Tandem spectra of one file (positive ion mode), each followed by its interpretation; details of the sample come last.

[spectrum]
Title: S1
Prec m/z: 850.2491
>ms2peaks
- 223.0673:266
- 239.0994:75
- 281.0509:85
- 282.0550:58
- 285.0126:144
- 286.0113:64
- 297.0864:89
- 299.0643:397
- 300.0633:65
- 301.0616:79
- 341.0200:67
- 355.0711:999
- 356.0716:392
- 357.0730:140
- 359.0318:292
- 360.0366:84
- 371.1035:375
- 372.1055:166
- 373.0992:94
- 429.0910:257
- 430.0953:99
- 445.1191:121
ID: Likely siloxane background ion. Retention time: 534 s.

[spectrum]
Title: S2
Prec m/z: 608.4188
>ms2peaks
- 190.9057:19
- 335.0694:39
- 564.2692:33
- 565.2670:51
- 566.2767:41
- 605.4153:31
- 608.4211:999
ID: Tentative composition C36H60NNaO3P+. Another ion of the same compound would help confirm this. Retention time: 553 s.

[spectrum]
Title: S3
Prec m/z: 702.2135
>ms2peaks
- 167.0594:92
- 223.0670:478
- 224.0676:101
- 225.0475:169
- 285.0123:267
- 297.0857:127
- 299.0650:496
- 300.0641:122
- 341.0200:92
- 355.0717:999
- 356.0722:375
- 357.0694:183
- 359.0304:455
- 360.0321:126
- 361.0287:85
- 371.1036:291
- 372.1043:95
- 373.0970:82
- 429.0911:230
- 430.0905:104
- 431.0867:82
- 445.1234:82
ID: Likely siloxane background ion. Retention time: 477 s.

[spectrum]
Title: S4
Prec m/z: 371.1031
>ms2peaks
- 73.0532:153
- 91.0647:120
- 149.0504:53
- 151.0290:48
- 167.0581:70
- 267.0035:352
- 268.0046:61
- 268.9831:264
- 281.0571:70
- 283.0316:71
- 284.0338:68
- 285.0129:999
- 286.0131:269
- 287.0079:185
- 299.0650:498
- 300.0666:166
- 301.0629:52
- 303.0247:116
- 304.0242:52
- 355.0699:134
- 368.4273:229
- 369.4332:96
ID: Likely siloxane background ion. Retention time: 449 s.

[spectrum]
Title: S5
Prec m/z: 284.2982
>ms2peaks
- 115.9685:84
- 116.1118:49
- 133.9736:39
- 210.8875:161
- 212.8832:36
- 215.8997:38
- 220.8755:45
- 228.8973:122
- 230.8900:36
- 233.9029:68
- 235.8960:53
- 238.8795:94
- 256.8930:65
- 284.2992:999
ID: Likely inorganic or metal-containing ion. A better scan would help confirm this. Retention time: 436 s.

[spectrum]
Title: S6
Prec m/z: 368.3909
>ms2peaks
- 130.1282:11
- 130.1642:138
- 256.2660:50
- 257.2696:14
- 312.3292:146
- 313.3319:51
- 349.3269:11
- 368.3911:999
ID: Ion formula C24H50NO+; adduct and structure open. A better scan would help confirm this. Retention time: 526 s.

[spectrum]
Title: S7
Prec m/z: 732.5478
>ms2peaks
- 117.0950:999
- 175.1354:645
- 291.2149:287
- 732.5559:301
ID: Tentative composition C36H78NO13+. Retention time: 316 s.

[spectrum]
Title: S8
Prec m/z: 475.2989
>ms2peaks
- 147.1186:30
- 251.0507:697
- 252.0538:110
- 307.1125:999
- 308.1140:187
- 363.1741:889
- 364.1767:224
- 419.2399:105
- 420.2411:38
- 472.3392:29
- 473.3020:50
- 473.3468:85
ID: C28H44O4P+; most likely C28H43O4P as [M+H]+. No structure assigned. Retention time: 459 s.

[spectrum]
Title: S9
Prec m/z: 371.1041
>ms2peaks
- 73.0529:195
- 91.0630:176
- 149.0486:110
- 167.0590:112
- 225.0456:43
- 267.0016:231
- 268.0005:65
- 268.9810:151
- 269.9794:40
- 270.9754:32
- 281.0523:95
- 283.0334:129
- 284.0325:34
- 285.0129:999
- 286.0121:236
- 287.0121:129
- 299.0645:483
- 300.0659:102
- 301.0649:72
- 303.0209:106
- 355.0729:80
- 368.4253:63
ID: Likely siloxane background ion. Retention time: 418 s.

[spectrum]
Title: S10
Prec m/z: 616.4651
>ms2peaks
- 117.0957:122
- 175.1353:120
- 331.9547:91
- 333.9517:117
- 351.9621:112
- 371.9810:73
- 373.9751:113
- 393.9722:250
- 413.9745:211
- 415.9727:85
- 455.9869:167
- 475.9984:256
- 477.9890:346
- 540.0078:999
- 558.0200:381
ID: Tentative composition C30H66NO11+. A better scan would help confirm this. Some main peaks are unassigned, so the spectrum may be mixed. Retention time: 291 s.

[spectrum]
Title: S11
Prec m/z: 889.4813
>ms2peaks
- 155.0858:35
- 217.1359:74
- 229.1576:253
- 230.1620:36
- 235.1468:43 <C18H19+>
- 245.1315:104
- 263.1420:94
- 286.1786:119
- 337.2244:29
- 360.1949:89
- 383.2310:999
- 384.2334:225
- 385.2388:24
- 399.2036:66
- 507.2635:36
- 530.2985:49
- 627.3505:383
- 628.3528:147
- 629.3568:31
- 661.3354:26
- 790.4142:36
- 889.4832:319 <precursor>
ID: Tentatively CCC(C)C(NC(=O)C1CCCN1C(=O)CNC(=O)C1CCCN1C(=O)C(Cc1ccccc1)NC(=O)C1CCCN1C(=O)C(Cc1ccc(O)cc1)NC(=O)C(N)C(C)C)C(=O)O or a related isomer (C46H64N8O10, [M+H]+). Likely class: Carboxylic acids and derivatives. Retention time: 227 s.
Chance of each structure for C46H64N8O10 [M+H]+: CCC(C)C(NC(=O)C1CCCN1C(=O)CNC(=O)C1CCCN1C(=O)C(Cc1ccccc1)NC(=O)C1CCCN1C(=O)C(Cc1ccc(O)cc1)NC(=O)C(N)C(C)C)C(=O)O, p=0.38; something else, p=0.62

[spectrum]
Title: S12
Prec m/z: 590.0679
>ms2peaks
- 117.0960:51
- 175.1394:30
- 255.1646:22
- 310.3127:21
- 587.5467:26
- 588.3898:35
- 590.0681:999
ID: Likely inorganic or metal-containing ion. A better scan would help confirm this. Retention time: 508 s.

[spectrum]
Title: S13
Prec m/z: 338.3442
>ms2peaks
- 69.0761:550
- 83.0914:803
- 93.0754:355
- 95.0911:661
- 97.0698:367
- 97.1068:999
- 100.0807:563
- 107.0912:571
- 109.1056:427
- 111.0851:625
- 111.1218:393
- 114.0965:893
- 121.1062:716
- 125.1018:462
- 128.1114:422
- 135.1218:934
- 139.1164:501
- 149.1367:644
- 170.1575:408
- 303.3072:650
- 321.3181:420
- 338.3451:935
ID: Tentative composition C22H44NO+. A better scan would help confirm this. Some main peaks are unassigned, so the spectrum may be mixed. Retention time: 477 s.

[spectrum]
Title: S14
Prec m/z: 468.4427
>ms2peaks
- 84.0861:30
- 85.0705:55
- 89.0659:22
- 102.0966:134
- 123.1208:64
- 133.0896:79
- 311.2986:612
- 312.3015:111
- 328.3237:195 <C20H42NO2+>
- 329.3309:57
- 368.3552:999 <C23H46NO2+>
- 369.3577:335
- 370.3622:23
- 412.3803:38
- 468.4434:679 <precursor>
ID: Tentatively CCCCCCCCCCCCCCCCCC(=O)OCCN1C(C)(C)CC(O)CC1(C)C or a related isomer (C29H57NO3, [M+H]+). Likely class: Fatty Acyls. Retention time: 379 s.
Chance of each structure for C29H57NO3 [M+H]+: CCCCCCCCCCCCCCCCCC(=O)OCCN1C(C)(C)CC(O)CC1(C)C, p=0.62; something else, p=0.38

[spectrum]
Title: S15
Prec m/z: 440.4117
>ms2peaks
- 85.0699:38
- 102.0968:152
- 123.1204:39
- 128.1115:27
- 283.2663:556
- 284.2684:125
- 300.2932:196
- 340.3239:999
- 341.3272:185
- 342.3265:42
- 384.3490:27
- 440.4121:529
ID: Ion formula C27H54NO3+; adduct and structure open. A better scan would help confirm this. Retention time: 357 s.

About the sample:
Species: Staphylococcus aureus
Mass spectrometer: maXis
Study design: Untargeted metabolomics of Staphylococcus aureus grown in cation-adjusted Mueller-Hinton broth (CA-MHB) as part of an antimicrobial resistance metabolomics project.
Preparation in this study: Untargeted reversed-phase C18 HRLC-MS/MS on a maXis instrument.
Medium: CA-MHB
Method: RP-C18 untargeted HRLC-MS/MS, maXis
Study: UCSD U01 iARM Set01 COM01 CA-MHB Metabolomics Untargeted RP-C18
